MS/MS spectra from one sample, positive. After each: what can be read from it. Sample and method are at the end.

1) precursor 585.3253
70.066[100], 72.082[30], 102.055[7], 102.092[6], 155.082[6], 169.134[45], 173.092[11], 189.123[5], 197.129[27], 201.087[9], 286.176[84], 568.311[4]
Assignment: Low-mass fragments fit 173.092 C7H13N2O3+, 169.134 C9H17N2O+, 155.082 C7H11N2O2+, 102.092 C5H12NO+, 102.055 C4H8NO2+. No formula scored well. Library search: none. Energy setting: 27.5.

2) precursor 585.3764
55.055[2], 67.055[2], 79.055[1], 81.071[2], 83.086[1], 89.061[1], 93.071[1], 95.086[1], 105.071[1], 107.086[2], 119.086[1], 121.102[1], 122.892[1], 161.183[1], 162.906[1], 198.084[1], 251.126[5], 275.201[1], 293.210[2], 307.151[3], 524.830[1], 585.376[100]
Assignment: Best ion formula, uncertain: C33H54NaO7+. (p = 0.70). Energy setting: 27.5.
Peaks: 585.376 C33H54NaO7+ (precursor); 307.151 C15H24NaO5+; 275.201 C18H27O2+; 251.126 C12H20NaO4+; 121.102 C9H13+; 119.086 C9H11+; 107.086 C8H11+; 105.071 C8H9+; 95.086 C7H11+; 93.071 C7H9+; 83.086 C6H11+; 81.071 C6H9+; 79.055 C6H7+; 67.055 C5H7+; 55.055 C4H7+

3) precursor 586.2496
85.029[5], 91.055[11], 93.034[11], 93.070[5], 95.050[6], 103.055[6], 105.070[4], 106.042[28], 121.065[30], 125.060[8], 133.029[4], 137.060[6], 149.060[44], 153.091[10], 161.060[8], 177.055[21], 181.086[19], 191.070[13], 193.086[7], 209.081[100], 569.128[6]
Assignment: [M+NH4]+ of C27H36O13; a weak lead is Citrusin B, COc1cc(C(O)C(CO)Oc2c(OC)cc(C=CCO)cc2OC)ccc1OC1OC(CO)C(O)C(O)C1O or something close to it. (p = 0.52). Energy setting: 27.5.
Structure candidates for C27H36O13 [M+NH4]+, most likely first: Citrusin B, COc1cc(C(O)C(CO)Oc2c(OC)cc(C=CCO)cc2OC)ccc1OC1OC(CO)C(O)C(O)C1O, p=29%; Guaiacylglycerol beta-sinapyl ether 7-O-glucoside, COc1cc(C(OC2OC(CO)C(O)C(O)C2O)C(CO)Oc2c(OC)cc(C=CCO)cc2OC)ccc1O, p=11%; COc1cc(C(O)C(CO)Oc2c(OC)cc(C=CCOC3OC(CO)C(O)C(O)C3O)cc2OC)ccc1O, p=3%; none of these, p=57%
Peaks: 209.081 C11H13O4+; 193.086 C11H13O3+; 191.070 C11H11O3+; 181.086 C10H13O3+; 177.055 C10H9O3+; 161.060 C10H9O2+; 153.091 C9H13O2+; 149.060 C9H9O2+; 137.060 C8H9O2+; 133.029 C8H5O2+; 125.060 C7H9O2+; 121.065 C8H9O+; 106.042 C7H6O+•; 105.070 C8H9+; 103.055 C8H7+; 95.050 C6H7O+; 93.070 C7H9+; 93.034 C6H5O+; 91.055 C7H7+; 85.029 C4H5O2+

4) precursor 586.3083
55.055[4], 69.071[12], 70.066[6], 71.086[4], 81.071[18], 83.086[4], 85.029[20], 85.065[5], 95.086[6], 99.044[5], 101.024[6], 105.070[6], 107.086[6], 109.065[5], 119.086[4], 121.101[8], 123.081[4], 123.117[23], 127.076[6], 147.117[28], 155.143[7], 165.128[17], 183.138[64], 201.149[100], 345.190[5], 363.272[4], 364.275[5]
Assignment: Low-mass fragments fit 165.128 C11H17O+, 155.143 C10H19O+, 147.117 C11H15+, 127.076 C7H11O2+, 123.117 C9H15+, 121.101 C9H13+, 107.086 C8H11+, 105.070 C8H9+, 101.024 C4H5O3+, 95.086 C7H11+, 85.065 C5H9O+, 85.029 C4H5O2+. Tentative formulas, best first: C25H48NO14+, score 0.24. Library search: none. Energy setting: 27.5.

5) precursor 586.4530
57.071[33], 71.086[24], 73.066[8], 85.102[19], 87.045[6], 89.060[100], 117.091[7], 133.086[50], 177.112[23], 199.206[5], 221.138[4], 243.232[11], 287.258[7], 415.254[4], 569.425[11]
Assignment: [M+NH4]+ of C29H60O10; a weak lead is CCCCCCCCCCCOCCOCCOCCOCCOCCOCCOCCOCCOCCO or something close to it. (p = 0.62). Energy setting: 27.5.
Structure candidates for C29H60O10 [M+NH4]+, most likely first: CCCCCCCCCCCOCCOCCOCCOCCOCCOCCOCCOCCOCCO, p=62%; none of these, p=38%
Peaks: 569.425 C29H61O10+ loss of NH3; 415.254 C18H39O10+ loss of C11H25N; 287.258 C17H35O3+; 243.232 C15H31O2+; 221.138 C10H21O5+; 199.206 C13H27O+; 177.112 C8H17O4+; 133.086 C6H13O3+; 117.091 C6H13O2+; 89.060 C4H9O2+; 87.045 C4H7O2+; 85.102 C6H13+; 73.066 C4H9O+; 71.086 C5H11+; 57.071 C4H9+

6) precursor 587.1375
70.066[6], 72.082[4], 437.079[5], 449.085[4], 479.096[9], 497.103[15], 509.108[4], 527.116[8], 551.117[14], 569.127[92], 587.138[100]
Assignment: [M+Na]+ of C26H28O14; best candidate, uncertain: Schaftoside, O=c1cc(-c2ccc(O)cc2)oc2c(C3OCC(O)C(O)C3O)c(O)c(C3OC(CO)C(O)C(O)C3O)c(O)c12. Class: Flavonoids. (p = 0.60). Energy setting: 27.5.
Structure candidates for C26H28O14 [M+Na]+, most likely first: Schaftoside, O=c1cc(-c2ccc(O)cc2)oc2c(C3OCC(O)C(O)C3O)c(O)c(C3OC(CO)C(O)C(O)C3O)c(O)c12, p=60%; Isoschaftoside, O=c1cc(-c2ccc(O)cc2)oc2c(C3OC(CO)C(O)C(O)C3O)c(O)c(C3OCC(O)C(O)C3O)c(O)c12, p=11%; COc1ccc(-c2cc(=O)c3c(O)c(C4OCC(O)C(O)C4O)c(O)c(C4OCC(O)C(O)C4O)c3o2)cc1O, p=3%; none of these, p=26%
Peaks: 587.138 C26H28NaO14+ (precursor); 569.127 C26H26NaO13+ loss of H2O; 527.116 C24H24NaO12+ loss of C2H4O2; 479.096 C23H20NaO10+ loss of C3H8O4; 449.085 C22H18NaO9+ loss of C4H10O5

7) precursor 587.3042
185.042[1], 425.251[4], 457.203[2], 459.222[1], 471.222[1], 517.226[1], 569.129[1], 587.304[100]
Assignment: Best ion formula, uncertain: C27H48NaO12+. (p = 0.85). Energy setting: 27.5.
Structure candidates for C27H48O12 [M+Na]+, most likely first: Dendronobiloside a, CC(C)C1CCC2(C)C(COC3OC(CO)C(O)C(O)C3O)CCC2C1COC1OC(CO)C(O)C(O)C1O, p=19%; none of these, p=81%
Peaks: 587.304 C27H48NaO12+ (precursor); 517.226 C22H38NaO12+ loss of C5H10; 471.222 C21H36NaO10+ loss of C6H12O2; 459.222 C22H35O10+ loss of C5H13NaO2; 457.203 C20H34NaO10+ loss of C7H14O2; 425.251 C21H38NaO7+ loss of C6H10O5; 185.042 C6H10NaO5+

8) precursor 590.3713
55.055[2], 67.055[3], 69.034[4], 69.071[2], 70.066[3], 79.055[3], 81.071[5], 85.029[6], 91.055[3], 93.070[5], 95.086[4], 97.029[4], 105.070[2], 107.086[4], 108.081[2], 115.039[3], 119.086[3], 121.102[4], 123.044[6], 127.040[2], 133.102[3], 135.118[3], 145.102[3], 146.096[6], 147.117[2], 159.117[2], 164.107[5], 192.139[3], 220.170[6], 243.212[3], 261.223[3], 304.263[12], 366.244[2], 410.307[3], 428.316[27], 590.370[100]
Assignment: Low-mass fragments fit 164.107 C10H14NO+, 159.117 C12H15+, 147.117 C11H15+, 146.096 C10H12N+, 145.102 C11H13+, 133.102 C10H13+, 123.044 C7H7O2+, 121.102 C9H13+, 119.086 C9H11+, 115.039 C5H7O3+, 107.086 C8H11+, 105.070 C8H9+, 97.029 C5H5O2+, 93.070 C7H9+. No formula scored well. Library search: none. Energy setting: 27.5.

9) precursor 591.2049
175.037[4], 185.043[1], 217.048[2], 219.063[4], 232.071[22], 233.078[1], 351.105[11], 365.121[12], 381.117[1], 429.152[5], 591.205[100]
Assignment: [M+Na]+ of C27H36O13; a weak lead is Citrusin B, COc1cc(C(O)C(CO)Oc2c(OC)cc(C=CCO)cc2OC)ccc1OC1OC(CO)C(O)C(O)C1O or something close to it. Class: Lignan glycosides. (p = 0.60). Energy setting: 27.5.
Structure candidates for C27H36O13 [M+Na]+, most likely first: Citrusin B, COc1cc(C(O)C(CO)Oc2c(OC)cc(C=CCO)cc2OC)ccc1OC1OC(CO)C(O)C(O)C1O, p=60%; none of these, p=40%
Peaks: 591.205 C27H36NaO13+ (precursor); 429.152 C21H26NaO8+ loss of C6H10O5; 381.117 C16H22NaO9+; 365.121 C16H22NaO8+; 351.105 C15H20NaO8+; 233.078 C11H14NaO4+; 232.071 C11H13NaO4+•; 219.063 C10H12NaO4+; 217.048 C10H10NaO4+; 185.043 C6H10NaO5+; 175.037 C8H8NaO3+

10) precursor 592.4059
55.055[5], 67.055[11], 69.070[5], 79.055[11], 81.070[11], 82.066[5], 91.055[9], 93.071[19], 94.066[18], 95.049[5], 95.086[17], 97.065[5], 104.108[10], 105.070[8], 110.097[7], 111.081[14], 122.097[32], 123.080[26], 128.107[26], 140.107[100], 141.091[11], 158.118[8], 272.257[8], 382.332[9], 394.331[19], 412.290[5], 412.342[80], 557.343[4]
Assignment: Likely the lipid HexCer 24:1;O4 (C30H57NO10, [M+H]+). (p = 0.74). Energy setting: 27.5.
Peaks: 412.342 C24H46NO4+ loss of C6H12O6; 412.290 C19H42NO8+ loss of C11H16O2; 394.331 C24H44NO3+ loss of C6H14O7; 382.332 C23H44NO3+; 158.118 C8H16NO2+; 141.091 C8H13O2+; 140.107 C8H14NO+; 128.107 C7H14NO+; 123.080 C8H11O+; 122.097 C8H12N+; 111.081 C7H11O+; 110.097 C7H12N+; 105.070 C8H9+; 104.108 C5H14NO+; 97.065 C6H9O+; 95.086 C7H11+; 95.049 C6H7O+; 94.066 C6H8N+; 93.071 C7H9+; 91.055 C7H7+; 82.066 C5H8N+; 81.070 C6H9+; 79.055 C6H7+; 69.070 C5H9+; 67.055 C5H7+; 55.055 C4H7+

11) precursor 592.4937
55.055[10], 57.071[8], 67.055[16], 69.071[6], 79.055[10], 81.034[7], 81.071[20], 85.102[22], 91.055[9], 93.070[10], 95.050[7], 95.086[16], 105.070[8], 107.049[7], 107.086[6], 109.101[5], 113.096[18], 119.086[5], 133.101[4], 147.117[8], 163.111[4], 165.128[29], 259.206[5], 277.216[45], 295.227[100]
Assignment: Ion C36H66NO5+, likely [M+NH4]+ of C36H62O5; structure open. (p = 0.77). Energy setting: 27.5.
Peaks: 295.227 C18H31O3+; 277.216 C18H29O2+; 259.206 C18H27O+; 165.128 C11H17O+; 163.111 C11H15O+; 147.117 C11H15+; 133.101 C10H13+; 119.086 C9H11+; 113.096 C7H13O+; 109.101 C8H13+; 107.086 C8H11+; 107.049 C7H7O+; 105.070 C8H9+; 95.086 C7H11+; 95.050 C6H7O+; 93.070 C7H9+; 91.055 C7H7+; 85.102 C6H13+; 81.071 C6H9+; 81.034 C5H5O+; 79.055 C6H7+; 69.071 C5H9+; 67.055 C5H7+; 57.071 C4H9+; 55.055 C4H7+

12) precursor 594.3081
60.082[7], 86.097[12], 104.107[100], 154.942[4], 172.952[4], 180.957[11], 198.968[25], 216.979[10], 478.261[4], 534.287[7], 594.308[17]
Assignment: Low-mass fragments fit 104.107 C5H14NO+, 86.097 C5H12N+. Commonly read as 104.107 (choline), though other structures fit. Tentative formulas, best first: C29H49NNaO8S+, score 0.09. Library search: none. Energy setting: 27.5.

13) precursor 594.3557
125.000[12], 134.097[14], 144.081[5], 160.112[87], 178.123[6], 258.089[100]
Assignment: Low-mass fragments fit 160.112 C11H14N+, 144.081 C10H10N+, 134.097 C9H12N+. No formula scored well. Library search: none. Energy setting: 27.5.

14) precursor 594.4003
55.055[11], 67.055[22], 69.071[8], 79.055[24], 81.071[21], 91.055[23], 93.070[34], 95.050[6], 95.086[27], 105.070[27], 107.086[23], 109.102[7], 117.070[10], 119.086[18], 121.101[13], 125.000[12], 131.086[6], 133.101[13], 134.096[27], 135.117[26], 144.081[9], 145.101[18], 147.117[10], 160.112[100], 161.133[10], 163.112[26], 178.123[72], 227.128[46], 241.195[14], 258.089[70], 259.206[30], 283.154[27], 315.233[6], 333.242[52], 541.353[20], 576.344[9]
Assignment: Best ion formula, uncertain: C33H56NO8+. (p = 0.63). Energy setting: 27.5.
Peaks: 541.353 C33H49O6+ loss of 2 H2O + NH3; 333.242 C21H33O3+; 315.233 C21H31O2+; 283.154 C15H23O5+; 259.206 C18H27O+; 258.089 C15H14O4+•; 241.195 C18H25+; 227.128 C12H19O4+; 178.123 C11H16NO+; 163.112 C11H15O+; 161.133 C12H17+; 160.112 C11H14N+; 147.117 C11H15+; 145.101 C11H13+; 135.117 C10H15+; 133.101 C10H13+; 131.086 C10H11+; 121.101 C9H13+; 119.086 C9H11+; 117.070 C9H9+; 109.102 C8H13+; 107.086 C8H11+; 105.070 C8H9+; 95.086 C7H11+; 95.050 C6H7O+; 93.070 C7H9+; 91.055 C7H7+; 81.071 C6H9+; 79.055 C6H7+; 69.071 C5H9+; 67.055 C5H7+; 55.055 C4H7+

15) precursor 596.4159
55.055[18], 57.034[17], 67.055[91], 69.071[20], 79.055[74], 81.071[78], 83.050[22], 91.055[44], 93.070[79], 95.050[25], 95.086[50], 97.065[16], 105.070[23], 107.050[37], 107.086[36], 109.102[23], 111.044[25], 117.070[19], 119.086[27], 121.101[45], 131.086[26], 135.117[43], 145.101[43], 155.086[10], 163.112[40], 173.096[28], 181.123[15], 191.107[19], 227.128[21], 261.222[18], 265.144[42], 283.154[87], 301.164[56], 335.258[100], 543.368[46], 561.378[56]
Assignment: Best ion formula, uncertain: C33H58NO8+. Energy setting: 27.5.
Peaks: 561.378 C33H53O7+ loss of H2O + NH3; 543.368 C33H51O6+ loss of 2 H2O + NH3; 335.258 C21H35O3+; 301.164 C15H25O6+; 283.154 C15H23O5+; 265.144 C15H21O4+; 261.222 C18H29O+; 227.128 C12H19O4+; 191.107 C12H15O2+; 181.123 C11H17O2+; 173.096 C12H13O+; 163.112 C11H15O+; 155.086 C12H11+; 145.101 C11H13+; 135.117 C10H15+; 131.086 C10H11+; 121.101 C9H13+; 119.086 C9H11+; 117.070 C9H9+; 111.044 C6H7O2+; 109.102 C8H13+; 107.086 C8H11+; 107.050 C7H7O+; 105.070 C8H9+; 97.065 C6H9O+; 95.086 C7H11+; 95.050 C6H7O+; 93.070 C7H9+; 91.055 C7H7+; 83.050 C5H7O+; 81.071 C6H9+; 79.055 C6H7+; 69.071 C5H9+; 67.055 C5H7+; 57.034 C3H5O+; 55.055 C4H7+

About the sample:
Species named by the depositors: Pinellia ternata
Acquired on: Q Exactive
Study: Reference metabolome of Pinellia ternata, several tissues, redundant spectra removed
